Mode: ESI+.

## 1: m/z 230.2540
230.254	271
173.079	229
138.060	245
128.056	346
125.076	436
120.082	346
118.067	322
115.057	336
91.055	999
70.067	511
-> No formula scored well. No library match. RT 1.1 min.

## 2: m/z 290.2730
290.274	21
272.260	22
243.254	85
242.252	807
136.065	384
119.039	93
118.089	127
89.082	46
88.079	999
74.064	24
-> Ion formula probably C16H36NO3+. Some main peaks are unassigned, so the spectrum may be mixed. RT 1.1 min.

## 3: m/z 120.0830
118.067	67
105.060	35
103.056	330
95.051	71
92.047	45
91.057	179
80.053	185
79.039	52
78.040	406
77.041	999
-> Mass differences fit NH3 to 103.056. No formula scored well. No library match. RT 1.1 min.

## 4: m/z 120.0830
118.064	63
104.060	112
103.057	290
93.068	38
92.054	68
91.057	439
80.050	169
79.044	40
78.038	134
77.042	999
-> Mass differences fit NH3 to 103.057. Fragments with one fitting formula: 80.050 C5H6N+. No formula scored well. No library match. RT 1.2 min.

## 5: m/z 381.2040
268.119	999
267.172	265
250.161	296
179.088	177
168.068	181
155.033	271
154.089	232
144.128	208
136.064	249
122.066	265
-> No formula scored well. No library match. RT 1.2 min.

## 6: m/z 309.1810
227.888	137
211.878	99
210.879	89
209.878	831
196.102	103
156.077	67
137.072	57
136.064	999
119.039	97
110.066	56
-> Fragments with one fitting formula: 137.072 C7H9N2O+. No formula scored well. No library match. RT 1.2 min.

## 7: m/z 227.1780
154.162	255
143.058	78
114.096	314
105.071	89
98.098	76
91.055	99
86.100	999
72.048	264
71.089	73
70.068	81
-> Ion formula probably C12H23N2O2+. Some main peaks are unassigned, so the spectrum may be mixed. RT 1.2 min.

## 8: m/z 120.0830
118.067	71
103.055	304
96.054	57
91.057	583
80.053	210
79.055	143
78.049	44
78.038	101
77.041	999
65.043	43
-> Mass differences fit NH3 to 103.055. Fragments with one fitting formula: 118.067 C8H8N+, 103.055 C8H7+, 79.055 C6H7+. No formula scored well. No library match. RT 1.2 min.

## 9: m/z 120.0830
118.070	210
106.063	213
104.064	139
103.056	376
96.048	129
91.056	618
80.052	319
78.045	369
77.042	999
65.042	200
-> Mass differences fit NH3 to 103.056. No formula scored well. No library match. RT 1.2 min.

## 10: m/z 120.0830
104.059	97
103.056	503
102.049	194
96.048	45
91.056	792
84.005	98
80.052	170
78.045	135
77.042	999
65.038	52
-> Mass differences fit NH3 to 103.056. No formula scored well. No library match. RT 1.2 min.

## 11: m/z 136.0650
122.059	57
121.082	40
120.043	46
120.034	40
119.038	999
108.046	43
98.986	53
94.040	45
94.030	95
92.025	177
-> Mass differences fit NH3 to 119.038. Fragments with one fitting formula: 94.030 C5H4NO+. No formula scored well. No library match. RT 1.3 min.

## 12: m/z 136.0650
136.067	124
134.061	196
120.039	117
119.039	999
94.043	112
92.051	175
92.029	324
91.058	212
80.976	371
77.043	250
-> Mass differences fit NH3 to 119.039. Fragments with one fitting formula: 92.051 C6H6N+. No formula scored well. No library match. RT 1.4 min.

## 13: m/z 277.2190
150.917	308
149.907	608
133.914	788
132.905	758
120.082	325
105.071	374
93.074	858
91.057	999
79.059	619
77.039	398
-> Fragments with one fitting formula: 105.071 C8H9+, 77.039 C6H5+. No formula scored well. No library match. RT 1.4 min.

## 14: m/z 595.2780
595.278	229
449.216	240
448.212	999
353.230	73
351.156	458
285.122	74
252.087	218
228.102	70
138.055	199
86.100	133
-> Ion formula probably C29H40N4NaO8+. RT 1.4 min.
Peak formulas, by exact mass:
  595.278 = C29H40N4NaO8+ (precursor)
  252.087 = C10H15NNaO5+
  228.102 = C12H15NNaO2+
  138.055 = C5H6N4O+•

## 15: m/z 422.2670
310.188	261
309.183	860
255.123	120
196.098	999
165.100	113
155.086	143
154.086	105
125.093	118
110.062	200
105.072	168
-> Fragments with one fitting formula: 155.086 C12H11+. No formula scored well. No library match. RT 1.4 min.

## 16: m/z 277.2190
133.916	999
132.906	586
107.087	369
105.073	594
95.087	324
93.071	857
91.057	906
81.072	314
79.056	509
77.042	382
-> Fragments with one fitting formula: 93.071 C7H9+. No formula scored well. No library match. RT 1.4 min.

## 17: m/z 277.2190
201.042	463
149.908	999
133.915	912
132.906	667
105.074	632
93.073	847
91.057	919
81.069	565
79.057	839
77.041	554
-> No formula scored well. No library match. RT 1.4 min.

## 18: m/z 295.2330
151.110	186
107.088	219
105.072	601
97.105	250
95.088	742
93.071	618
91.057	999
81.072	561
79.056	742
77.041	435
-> Fragments with one fitting formula: 93.071 C7H9+. No formula scored well. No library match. RT 1.4 min.

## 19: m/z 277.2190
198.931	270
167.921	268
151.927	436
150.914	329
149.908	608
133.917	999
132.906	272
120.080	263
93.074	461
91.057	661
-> No formula scored well. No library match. RT 1.4 min.

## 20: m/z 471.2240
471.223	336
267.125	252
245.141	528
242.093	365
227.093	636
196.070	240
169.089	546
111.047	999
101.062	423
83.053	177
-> No formula scored well. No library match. RT 1.4 min.

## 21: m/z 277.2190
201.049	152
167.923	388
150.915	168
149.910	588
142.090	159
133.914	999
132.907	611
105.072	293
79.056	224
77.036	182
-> The ion is C18H29O2+. This scan alone may not settle the call. Some main peaks are unassigned, so the spectrum may be mixed. RT 1.4 min.

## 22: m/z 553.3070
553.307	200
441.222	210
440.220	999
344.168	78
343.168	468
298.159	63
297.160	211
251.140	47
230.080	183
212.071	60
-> Ion formula probably C30H41N4O6+. RT 1.5 min.
Peak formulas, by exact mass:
  553.307 = C30H41N4O6+ (precursor)
  440.220 = C24H30N3O5+ (loss of C6H11NO)
  344.168 = C23H22NO2+
  343.168 = C19H23N2O4+
  297.160 = C15H23NO5+•
  251.140 = C13H19N2O3+
  212.071 = C13H10NO2+

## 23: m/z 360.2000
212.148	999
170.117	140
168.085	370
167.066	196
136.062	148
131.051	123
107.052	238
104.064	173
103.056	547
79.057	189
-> Ion formula probably C21H27FNO3+. Some main peaks are unassigned, so the spectrum may be mixed. RT 1.5 min.

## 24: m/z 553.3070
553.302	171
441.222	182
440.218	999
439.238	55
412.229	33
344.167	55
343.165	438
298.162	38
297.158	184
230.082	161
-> Ion formula probably C30H41N4O6+. RT 1.5 min.

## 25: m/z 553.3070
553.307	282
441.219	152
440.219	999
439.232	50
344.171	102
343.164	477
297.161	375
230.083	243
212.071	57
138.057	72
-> Ion formula probably C30H41N4O6+. RT 1.5 min.
Peak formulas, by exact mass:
  553.307 = C30H41N4O6+ (precursor)
  441.219 = C28H29N2O3+ (loss of C2H12N2O3)
  440.219 = C24H30N3O5+ (loss of C6H11NO)
  344.171 = C14H24N4O6+•
  343.164 = C14H23N4O6+
  297.161 = C18H21N2O2+
  230.083 = C13H12NO3+
  138.057 = C7H8NO2+

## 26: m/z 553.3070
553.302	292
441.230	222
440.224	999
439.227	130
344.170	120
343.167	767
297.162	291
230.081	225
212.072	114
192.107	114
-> Ion formula probably C30H41N4O6+. RT 1.5 min.
Peak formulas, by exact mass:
  553.302 = C30H41N4O6+ (precursor)
  440.224 = C29H30NO3+ (loss of CH11N3O3)
  439.227 = C25H31N2O5+ (loss of C5H10N2O)
  343.167 = C19H23N2O4+
  297.162 = C18H21N2O2+
  212.072 = C13H10NO2+

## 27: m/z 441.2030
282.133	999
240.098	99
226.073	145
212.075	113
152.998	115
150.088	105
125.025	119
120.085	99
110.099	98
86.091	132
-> No formula scored well. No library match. RT 1.5 min.

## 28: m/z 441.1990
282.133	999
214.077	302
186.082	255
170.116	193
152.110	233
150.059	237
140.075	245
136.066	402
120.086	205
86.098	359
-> No formula scored well. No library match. RT 1.5 min.

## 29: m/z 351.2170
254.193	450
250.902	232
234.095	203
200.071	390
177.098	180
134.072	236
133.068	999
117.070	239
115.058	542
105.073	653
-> No formula scored well. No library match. RT 1.5 min.

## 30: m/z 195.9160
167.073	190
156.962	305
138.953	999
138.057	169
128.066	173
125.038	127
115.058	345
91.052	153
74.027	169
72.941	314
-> No formula scored well. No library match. RT 1.6 min.

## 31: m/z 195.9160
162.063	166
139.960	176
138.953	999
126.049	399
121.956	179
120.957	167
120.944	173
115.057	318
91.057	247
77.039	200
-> No formula scored well. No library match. RT 1.6 min.

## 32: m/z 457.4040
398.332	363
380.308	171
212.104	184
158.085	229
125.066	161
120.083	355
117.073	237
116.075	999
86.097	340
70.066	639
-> Fragments with one fitting formula: 86.097 C5H12N+, 70.066 C4H8N+. No formula scored well. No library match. RT 1.6 min.

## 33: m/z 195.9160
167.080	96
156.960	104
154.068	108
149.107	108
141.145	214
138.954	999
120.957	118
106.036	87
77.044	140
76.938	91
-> No formula scored well. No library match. RT 1.7 min.

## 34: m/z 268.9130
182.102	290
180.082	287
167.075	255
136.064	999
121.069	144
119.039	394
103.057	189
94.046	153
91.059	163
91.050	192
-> No formula scored well. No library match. RT 1.7 min.

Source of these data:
Instrument: Xevo G2 Q-Tof
Preparation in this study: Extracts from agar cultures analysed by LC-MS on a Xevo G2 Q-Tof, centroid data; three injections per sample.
Run type: medium control
Medium: PDA
Dataset: Cocultivos B. velezensis contra patogenos B. glumae, G. graminis y R. solani
Tags: coculture
